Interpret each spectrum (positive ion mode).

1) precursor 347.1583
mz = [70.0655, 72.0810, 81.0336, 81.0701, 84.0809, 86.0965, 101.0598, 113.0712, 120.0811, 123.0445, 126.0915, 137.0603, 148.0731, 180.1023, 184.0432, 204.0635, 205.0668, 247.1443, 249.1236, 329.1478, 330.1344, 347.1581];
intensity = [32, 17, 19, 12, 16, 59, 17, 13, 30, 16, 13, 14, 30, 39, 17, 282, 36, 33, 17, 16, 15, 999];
assignment = ["C4H8N+", "C4H10N+", "C5H5O+", "C6H9+", "C5H10N+", "C5H12N+", "C5H9O2+", "C5H9N2O+", "C8H10N+", "C7H7O2+", "C7H12NO+", "C8H9O2+", "C7H11NNaO+", "C10H14NO2+", "", "C9H11NNaO3+", "", "C14H19N2O2+", "C13H17N2O3+ loss of C3H7NaO2", "C16H22N2NaO4+ loss of H2O", "", "C16H24N2NaO5+ precursor"]
Tentative composition C16H24N2NaO5+. This ion alone may not settle the call. Observed at 2.7 min.

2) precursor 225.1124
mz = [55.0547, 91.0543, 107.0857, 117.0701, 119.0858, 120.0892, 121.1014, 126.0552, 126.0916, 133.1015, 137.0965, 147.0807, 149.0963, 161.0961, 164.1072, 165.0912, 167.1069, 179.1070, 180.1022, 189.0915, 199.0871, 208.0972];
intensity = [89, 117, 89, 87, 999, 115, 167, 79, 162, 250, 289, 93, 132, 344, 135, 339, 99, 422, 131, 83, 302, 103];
assignment = ["C4H7+", "C7H7+", "C8H11+", "C9H9+", "C9H11+", "", "C9H13+", "", "", "C10H13+ loss of C2H4O4", "C9H13O+ loss of C3H4O3", "C10H11O+ loss of C2H6O3", "C10H13O+ loss of C2H4O3", "C11H13O+ loss of CH2O2 + H2O", "", "C10H13O2+ loss of C2H4O2", "C10H15O2+ loss of C2H2O2", "C11H15O2+ loss of CH2O2", "", "C12H13O2+ loss of 2 H2O", "", ""]
Ion C12H17O4+, likely [M+H]+ of C12H16O4; structure open. Observed at 2.7 min.

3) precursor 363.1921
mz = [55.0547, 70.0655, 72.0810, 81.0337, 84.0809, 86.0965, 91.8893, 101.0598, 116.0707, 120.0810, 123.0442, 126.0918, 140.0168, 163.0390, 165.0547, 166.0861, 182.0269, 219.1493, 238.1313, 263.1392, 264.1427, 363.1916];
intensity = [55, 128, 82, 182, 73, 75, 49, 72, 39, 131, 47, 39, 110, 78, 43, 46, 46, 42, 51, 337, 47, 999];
assignment = ["C4H7+", "C4H8N+", "C4H10N+", "C5H5O+", "C5H10N+", "C5H12N+", "", "C5H9O2+", "C5H10NO2+", "C8H10N+", "C7H7O2+", "C7H12NO+", "", "C9H7O3+", "C9H9O3+", "C9H12NO2+", "", "C13H19N2O+", "C12H18N2O3+•", "C14H19N2O3+", "", "C19H27N2O5+ precursor"]
Tentative composition C19H27N2O5+. Observed at 2.7 min.
Chance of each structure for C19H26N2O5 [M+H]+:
- CC(C)(C)OC(=O)NC(Cc1ccccc1)C(=O)N1CCCC1C(=O)O (0.38)
- CC(C)(C)OC(=O)N1CCCC1C(=O)NC(Cc1ccccc1)C(=O)O (0.06)
- something else (0.56)

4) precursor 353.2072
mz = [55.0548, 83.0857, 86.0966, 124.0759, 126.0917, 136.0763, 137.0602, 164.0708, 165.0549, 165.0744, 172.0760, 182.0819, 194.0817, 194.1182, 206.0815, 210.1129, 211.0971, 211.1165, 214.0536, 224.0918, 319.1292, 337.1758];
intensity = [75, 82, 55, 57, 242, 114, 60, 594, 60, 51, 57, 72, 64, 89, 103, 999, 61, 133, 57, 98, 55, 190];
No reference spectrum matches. Candidate ion formulas, none certain: C18H29N2O5+ (score 0.63, explains 92%). If C18H29N2O5+: fragments: 337.1758 C17H25N2O5+, 224.0918 C11H14NO4+, 211.0971 C11H15O4+, 210.1129 C11H16NO3+, 206.0815 C11H12NO3+, 194.1182 C11H16NO2+, 194.0817 C10H12NO3+, 182.0819 C9H12NO3+, 172.0760 C11H10NO+, 165.0549 C9H9O3+, 164.0708 C9H10NO2+, 137.0602 C8H9O2+, 136.0763 C8H10NO+, 126.0917 C7H12NO+, 124.0759 C7H10NO+, 86.0966 C5H12N+, 83.0857 C6H11+, 55.0548 C4H7+. Observed at 2.7 min.

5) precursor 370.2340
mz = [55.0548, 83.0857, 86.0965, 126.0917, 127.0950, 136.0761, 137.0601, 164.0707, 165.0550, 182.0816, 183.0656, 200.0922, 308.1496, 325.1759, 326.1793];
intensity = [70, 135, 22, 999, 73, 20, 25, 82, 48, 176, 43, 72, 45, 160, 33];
assignment = ["C4H7+", "C6H11+", "", "C7H12NO+", "", "", "", "C9H10NO2+", "C9H9O3+", "C9H12NO3+", "C9H11O4+", "C9H14NO4+", "", "C16H25N2O5+ loss of C2H7N", ""]
Tentative composition C18H32N3O5+. This ion alone may not settle the call. Observed at 2.7 min.

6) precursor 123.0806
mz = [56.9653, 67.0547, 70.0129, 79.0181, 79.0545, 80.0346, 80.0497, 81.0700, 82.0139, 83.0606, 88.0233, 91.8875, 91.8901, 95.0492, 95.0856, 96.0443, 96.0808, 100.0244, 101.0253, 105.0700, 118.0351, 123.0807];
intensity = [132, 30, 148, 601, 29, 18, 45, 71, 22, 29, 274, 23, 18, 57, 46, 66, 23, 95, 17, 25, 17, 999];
Ion C8H11O+, likely [M+H]+ of C8H10O; structure open. Observed at 2.8 min.

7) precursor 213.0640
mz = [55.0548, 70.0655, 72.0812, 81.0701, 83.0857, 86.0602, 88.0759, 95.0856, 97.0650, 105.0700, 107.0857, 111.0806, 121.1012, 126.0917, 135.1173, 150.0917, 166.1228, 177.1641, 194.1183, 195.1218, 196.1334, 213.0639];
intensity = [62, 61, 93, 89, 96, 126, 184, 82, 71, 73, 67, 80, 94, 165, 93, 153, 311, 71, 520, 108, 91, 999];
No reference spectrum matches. No confident formula. Low-mass fragments fit 105.0700 C8H9+, 97.0650 C6H9O+, 88.0759 C4H10NO+, 86.0602 C4H8NO+, 81.0701 C6H9+, 72.0812 C4H10N+, 70.0655 C4H8N+, 55.0548 C4H7+. Observed at 2.8 min.

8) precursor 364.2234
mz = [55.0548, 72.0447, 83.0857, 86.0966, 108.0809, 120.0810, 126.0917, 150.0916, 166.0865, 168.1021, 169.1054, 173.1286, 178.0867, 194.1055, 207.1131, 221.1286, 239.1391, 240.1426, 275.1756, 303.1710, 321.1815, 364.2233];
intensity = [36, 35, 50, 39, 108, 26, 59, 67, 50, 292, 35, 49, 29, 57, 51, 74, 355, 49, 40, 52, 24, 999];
assignment = ["C4H7+", "C3H6NO+", "C6H11+", "C5H12N+", "C7H10N+", "C8H10N+", "C7H12NO+", "C9H12NO+", "C9H12NO2+", "C9H14NO2+", "", "C8H17N2O2+", "C10H12NO2+", "C10H14N2O2+•", "C11H15N2O2+", "C12H17N2O2+", "C12H19N2O3+", "", "C16H23N2O2+ loss of C3H7NO2", "C17H23N2O3+ loss of C2H7NO", "C17H25N2O4+ loss of C2H5N", "C19H30N3O4+ precursor"]
Ion C19H30N3O4+, likely [M+H]+ of C19H29N3O4; structure open. A better scan would help confirm this. Observed at 2.8 min.
